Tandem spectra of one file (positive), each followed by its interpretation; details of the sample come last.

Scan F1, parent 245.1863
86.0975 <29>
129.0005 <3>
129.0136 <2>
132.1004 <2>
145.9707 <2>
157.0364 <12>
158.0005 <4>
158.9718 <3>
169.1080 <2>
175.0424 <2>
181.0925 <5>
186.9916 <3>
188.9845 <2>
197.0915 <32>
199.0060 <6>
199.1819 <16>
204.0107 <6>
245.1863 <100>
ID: C12H25N2O3+; most likely C12H24N2O3 as [M+H]+. No structure assigned. Eluted at 626 s.

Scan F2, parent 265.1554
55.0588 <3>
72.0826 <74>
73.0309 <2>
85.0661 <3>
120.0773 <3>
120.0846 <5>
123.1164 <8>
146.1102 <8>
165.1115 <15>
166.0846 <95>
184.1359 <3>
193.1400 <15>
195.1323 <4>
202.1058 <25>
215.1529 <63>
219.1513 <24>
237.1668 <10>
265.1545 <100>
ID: Ion formula C14H21N2O3+; adduct and structure open. A better scan would help confirm this. Eluted at 645 s.

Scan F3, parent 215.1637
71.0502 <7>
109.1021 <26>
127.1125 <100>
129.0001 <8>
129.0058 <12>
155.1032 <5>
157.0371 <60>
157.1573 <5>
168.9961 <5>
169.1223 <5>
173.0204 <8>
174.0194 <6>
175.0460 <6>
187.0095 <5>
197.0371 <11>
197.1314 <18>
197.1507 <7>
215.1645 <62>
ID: Best ion formula, uncertain: C12H23O3+. Eluted at 632 s.
Peaks:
- 71.0502 C4H7O+
- 109.1021 C8H13+
- 127.1125 C8H15O+ loss of C4H8O2
- 169.1223 C10H17O2+ loss of C2H6O
- 215.1645 C12H23O3+ precursor

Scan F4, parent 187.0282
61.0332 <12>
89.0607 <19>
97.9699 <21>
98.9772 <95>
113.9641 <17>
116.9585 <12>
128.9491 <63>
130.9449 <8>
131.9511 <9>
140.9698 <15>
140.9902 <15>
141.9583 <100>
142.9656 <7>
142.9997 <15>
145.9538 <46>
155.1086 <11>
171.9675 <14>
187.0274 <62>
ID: Reads as inorganic or metal-containing ion. Eluted at 538 s.

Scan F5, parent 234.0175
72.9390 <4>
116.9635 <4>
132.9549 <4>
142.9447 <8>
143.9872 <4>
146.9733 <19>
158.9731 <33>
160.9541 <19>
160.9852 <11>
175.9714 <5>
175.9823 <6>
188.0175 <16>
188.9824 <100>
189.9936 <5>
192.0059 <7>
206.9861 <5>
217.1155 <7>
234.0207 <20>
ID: Reads as inorganic or metal-containing ion. Eluted at 638 s.

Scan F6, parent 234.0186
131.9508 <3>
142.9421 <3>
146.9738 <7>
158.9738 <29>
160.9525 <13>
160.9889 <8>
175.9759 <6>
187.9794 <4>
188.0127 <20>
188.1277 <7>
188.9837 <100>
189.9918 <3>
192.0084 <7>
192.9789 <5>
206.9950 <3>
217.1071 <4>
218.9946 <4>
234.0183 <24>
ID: Reads as inorganic or metal-containing ion. Eluted at 86 s.

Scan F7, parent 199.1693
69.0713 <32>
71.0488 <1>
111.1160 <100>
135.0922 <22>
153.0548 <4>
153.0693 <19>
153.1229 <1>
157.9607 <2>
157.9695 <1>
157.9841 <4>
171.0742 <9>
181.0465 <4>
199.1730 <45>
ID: Ion formula C12H23O2+; adduct and structure open. A better scan would help confirm this. Eluted at 645 s.

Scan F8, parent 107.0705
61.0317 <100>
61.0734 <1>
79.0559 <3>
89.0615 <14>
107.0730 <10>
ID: Best ion formula, uncertain: C4H11O3+. A better scan would help confirm this. Much of the strong signal is not assigned to this ion. Eluted at 630 s.

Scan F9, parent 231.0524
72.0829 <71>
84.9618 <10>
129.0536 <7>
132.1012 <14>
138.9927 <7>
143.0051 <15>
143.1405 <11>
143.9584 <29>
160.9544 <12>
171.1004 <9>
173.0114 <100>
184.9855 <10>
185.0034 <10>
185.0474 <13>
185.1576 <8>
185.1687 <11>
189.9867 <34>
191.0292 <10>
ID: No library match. No confident formula. Losses from the precursor: CH2O2 to 185.0474. Eluted at 529 s.

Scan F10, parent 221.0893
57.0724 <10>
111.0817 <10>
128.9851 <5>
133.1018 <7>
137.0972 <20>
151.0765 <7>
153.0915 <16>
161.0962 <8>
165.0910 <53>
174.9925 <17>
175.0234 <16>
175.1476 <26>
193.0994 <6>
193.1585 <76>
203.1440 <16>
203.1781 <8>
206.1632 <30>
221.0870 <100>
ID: Best ion formula, uncertain: C9H14N2NaO3+. Another ion of the same compound would help confirm this. Eluted at 61 s.

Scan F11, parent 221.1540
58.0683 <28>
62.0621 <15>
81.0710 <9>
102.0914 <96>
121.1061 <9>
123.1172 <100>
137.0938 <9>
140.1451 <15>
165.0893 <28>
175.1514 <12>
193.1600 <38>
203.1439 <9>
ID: C14H21O2+; most likely C14H20O2 as [M+H]+. No structure assigned. Eluted at 635 s.

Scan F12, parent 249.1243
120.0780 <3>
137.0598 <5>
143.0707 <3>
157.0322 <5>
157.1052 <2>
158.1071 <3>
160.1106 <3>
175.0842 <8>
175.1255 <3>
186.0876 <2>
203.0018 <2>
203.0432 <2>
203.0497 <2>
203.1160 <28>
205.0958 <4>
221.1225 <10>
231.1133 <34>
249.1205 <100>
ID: Likely calcium adduct ion: CaC9H23NO4+. Eluted at 647 s.

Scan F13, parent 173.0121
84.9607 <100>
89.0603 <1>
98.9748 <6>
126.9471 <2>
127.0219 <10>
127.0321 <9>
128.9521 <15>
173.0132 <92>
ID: Reads as inorganic or metal-containing ion. Eluted at 538 s.

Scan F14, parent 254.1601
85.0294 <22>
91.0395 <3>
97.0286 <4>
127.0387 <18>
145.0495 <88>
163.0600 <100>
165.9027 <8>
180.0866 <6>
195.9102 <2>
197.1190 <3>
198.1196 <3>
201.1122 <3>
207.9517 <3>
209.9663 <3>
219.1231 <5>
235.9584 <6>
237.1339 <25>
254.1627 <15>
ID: Best ion formula, uncertain: C10H24NO6+. Much of the strong signal is not assigned to this ion. Eluted at 569 s.

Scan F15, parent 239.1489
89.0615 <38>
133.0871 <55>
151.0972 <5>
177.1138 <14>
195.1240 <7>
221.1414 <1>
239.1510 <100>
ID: Likely pentaethylene glycol, OCCOCCOCCOCCOCCO (C10H22O6, [M+H]+). Eluted at 602 s.
Chance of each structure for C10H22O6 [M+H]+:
- pentaethylene glycol, OCCOCCOCCOCCOCCO 0.89
- something else 0.11
Peaks:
- 133.0871 C6H13O3+ (*CCOCCOCCO)
- 151.0972 C6H15O4+ (*OCCOCCOCCO)
- 177.1138 C8H17O4+ (*CCOCCOCCOCCO)
- 195.1240 C8H19O5+ loss of C2H4O
- 239.1510 C10H23O6+ precursor

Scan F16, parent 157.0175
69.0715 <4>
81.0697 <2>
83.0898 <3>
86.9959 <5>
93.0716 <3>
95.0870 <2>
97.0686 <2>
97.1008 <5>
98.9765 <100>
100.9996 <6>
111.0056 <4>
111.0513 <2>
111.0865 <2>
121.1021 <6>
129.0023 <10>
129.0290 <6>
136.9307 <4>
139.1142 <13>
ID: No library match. No confident formula. Eluted at 538 s.

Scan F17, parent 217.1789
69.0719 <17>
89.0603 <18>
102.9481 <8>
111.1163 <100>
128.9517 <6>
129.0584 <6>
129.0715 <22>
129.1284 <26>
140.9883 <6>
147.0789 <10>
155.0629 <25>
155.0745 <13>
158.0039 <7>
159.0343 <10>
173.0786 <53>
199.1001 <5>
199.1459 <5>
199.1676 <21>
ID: Best ion formula, uncertain: C12H25O3+. Another ion of the same compound would help confirm this. Eluted at 631 s.

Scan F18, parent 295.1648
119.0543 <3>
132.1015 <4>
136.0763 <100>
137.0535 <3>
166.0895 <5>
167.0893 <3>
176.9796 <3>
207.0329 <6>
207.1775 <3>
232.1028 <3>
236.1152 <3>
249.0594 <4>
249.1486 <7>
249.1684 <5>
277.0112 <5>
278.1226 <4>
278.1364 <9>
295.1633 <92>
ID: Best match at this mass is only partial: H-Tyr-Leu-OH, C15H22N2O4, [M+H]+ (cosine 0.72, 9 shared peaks). Candidate ion formulas, none certain: C15H23N2O4+, score 0.85. If C15H23N2O4+: main product ions: 136.0763 C8H10NO+, 132.1015 C6H14NO2+. Eluted at 625 s.

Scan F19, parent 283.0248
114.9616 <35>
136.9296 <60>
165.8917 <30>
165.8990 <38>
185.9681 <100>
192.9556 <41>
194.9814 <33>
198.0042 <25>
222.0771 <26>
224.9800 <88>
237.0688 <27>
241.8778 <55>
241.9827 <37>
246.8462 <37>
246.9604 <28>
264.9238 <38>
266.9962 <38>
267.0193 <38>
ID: Reads as inorganic or metal-containing ion. A better scan would help confirm this. Eluted at 546 s.

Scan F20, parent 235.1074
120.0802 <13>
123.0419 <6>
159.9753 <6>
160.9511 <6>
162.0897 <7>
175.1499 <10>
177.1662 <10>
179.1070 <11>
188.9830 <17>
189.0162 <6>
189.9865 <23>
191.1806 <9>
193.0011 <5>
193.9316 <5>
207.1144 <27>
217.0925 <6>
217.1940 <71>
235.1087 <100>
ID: Best ion formula, uncertain: C12H15N2O3+. Eluted at 589 s.

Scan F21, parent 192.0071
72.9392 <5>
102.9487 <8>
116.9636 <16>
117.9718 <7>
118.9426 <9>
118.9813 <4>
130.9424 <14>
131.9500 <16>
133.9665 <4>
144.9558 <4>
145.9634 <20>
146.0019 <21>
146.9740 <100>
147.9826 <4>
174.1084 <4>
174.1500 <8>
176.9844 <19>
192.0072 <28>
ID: Reads as inorganic or metal-containing ion. Eluted at 73 s.

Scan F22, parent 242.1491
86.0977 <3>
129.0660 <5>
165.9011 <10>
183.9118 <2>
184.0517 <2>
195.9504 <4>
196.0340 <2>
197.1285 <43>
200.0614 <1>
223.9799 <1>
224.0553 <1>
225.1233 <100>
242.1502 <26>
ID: Likely CC(C)CC1NC(=O)C(CCC(N)=O)NC1=O or a close isomer (C11H19N3O3, [M+H]+). Likely class: Carboxylic acids and derivatives. Eluted at 597 s.
Chance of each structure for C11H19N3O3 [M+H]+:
- CC(C)CC1NC(=O)C(CCC(N)=O)NC1=O 0.71
- something else 0.29
Peaks:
- 129.0660 C5H9N2O2+
- 197.1285 C10H17N2O2+ loss of CH3NO
- 225.1233 C11H17N2O3+ loss of NH3
- 242.1502 C11H20N3O3+ precursor

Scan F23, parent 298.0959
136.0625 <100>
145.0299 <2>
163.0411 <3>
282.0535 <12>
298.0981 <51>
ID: [M+H]+ of C11H15N5O3S; a weak lead is 5'-methylthioadenosine, CSCC1OC(n2cnc3c(N)ncnc32)C(O)C1O or something close to it. Eluted at 602 s.
Chance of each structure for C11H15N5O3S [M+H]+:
- 5'-methylthioadenosine, CSCC1OC(n2cnc3c(N)ncnc32)C(O)C1O 0.34
- CC1(n2cnc3c(N)ncnc32)OC(CO)C(O)C1S 0.07
- CSC1C(CO)OC(n2cnc3c(N)ncnc32)C1O 0.04
- something else 0.55
Peaks:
- 136.0625 C5H6N5+
- 298.0981 C11H16N5O3S+ precursor

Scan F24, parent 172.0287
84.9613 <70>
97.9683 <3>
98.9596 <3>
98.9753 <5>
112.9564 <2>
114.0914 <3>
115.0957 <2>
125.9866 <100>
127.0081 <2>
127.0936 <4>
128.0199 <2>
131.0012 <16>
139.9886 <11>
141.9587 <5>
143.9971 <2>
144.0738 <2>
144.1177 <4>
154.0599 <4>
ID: Reads as inorganic or metal-containing ion. Eluted at 554 s.

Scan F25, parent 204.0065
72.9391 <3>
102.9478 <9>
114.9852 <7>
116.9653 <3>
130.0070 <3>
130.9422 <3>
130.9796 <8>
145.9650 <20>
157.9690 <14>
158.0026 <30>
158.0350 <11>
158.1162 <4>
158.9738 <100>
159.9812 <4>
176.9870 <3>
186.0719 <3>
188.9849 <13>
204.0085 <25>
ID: Reads as inorganic or metal-containing ion. Eluted at 71 s.

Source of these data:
Mass spectrometer: TripleTOF 5600
Preparation in this study: Cell-free supernatant lyophilized, extracted with cold acetone, resuspended in water:acetonitrile 95:5. Phenyl-Hexyl nanoLC, TripleTOF 5600+ ESI positive, data-dependent acquisition.
This injection: run type: medium control; material: culture medium; treatment: 5.13 M NaCl; method: TripleTOF 5600+ positive, Phenyl-Hexyl nanoLC
Study: Untargeted Metabolomics of cell-free extracts from Aspergillus sydowii grown under low- and high-salt conditions
Tags: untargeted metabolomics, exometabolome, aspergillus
